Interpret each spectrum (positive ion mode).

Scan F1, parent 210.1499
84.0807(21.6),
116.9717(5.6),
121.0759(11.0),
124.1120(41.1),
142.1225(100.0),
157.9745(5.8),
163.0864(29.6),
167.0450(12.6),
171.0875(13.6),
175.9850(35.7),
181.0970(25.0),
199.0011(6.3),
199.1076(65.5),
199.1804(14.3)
Fragments with one fitting formula: 124.1120 C8H14N+, 84.0807 C5H10N+. No confident formula. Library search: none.

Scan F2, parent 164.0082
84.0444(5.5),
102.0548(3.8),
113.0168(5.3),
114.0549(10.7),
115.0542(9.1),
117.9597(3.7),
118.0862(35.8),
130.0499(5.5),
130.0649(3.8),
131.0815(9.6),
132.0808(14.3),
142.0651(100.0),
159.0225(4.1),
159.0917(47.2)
Ion formula probably C2H8NNaO4P+. Another ion of the same compound would help confirm this. Much of the strong signal is not assigned to this ion.

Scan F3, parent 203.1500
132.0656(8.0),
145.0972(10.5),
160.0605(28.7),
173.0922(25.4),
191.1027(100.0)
Fragments with one fitting formula: 145.0972 C6H13N2O2+, 132.0656 C5H10NO3+. No confident formula. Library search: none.

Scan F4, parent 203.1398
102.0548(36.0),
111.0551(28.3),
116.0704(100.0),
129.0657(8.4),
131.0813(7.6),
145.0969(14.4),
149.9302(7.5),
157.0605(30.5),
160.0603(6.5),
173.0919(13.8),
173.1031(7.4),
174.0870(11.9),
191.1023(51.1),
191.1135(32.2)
Ion formula probably C9H19N2O3+.
Peaks:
- 102.0548 C4H8NO2+
- 111.0551 C5H7N2O+ loss of C4H12O2
- 116.0704 C5H10NO2+ loss of C4H9NO
- 129.0657 C5H9N2O2+ loss of C4H10O
- 131.0813 C5H11N2O2+ loss of C4H8O
- 145.0969 C6H13N2O2+ loss of C3H6O
- 173.0919 C7H13N2O3+ loss of C2H6

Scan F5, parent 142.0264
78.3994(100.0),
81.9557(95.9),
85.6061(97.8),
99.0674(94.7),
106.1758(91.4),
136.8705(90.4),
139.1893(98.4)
Ion formula probably C2H9NO4P+. Much of the strong signal is not assigned to this ion.

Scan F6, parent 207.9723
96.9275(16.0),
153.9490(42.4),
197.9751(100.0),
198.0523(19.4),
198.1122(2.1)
Likely inorganic or metal-containing ion.

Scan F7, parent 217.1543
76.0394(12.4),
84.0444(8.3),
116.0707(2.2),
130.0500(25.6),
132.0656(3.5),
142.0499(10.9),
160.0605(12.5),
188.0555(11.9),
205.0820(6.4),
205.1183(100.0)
Fragments with one fitting formula: 130.0500 C5H8NO3+, 84.0444 C4H6NO+, 76.0394 C2H6NO2+. No confident formula. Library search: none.

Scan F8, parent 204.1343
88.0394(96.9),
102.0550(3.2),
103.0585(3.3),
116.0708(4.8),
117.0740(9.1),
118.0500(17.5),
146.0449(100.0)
Fragments with one fitting formula: 118.0500 C4H8NO3+, 88.0394 C3H6NO2+. No confident formula. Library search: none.
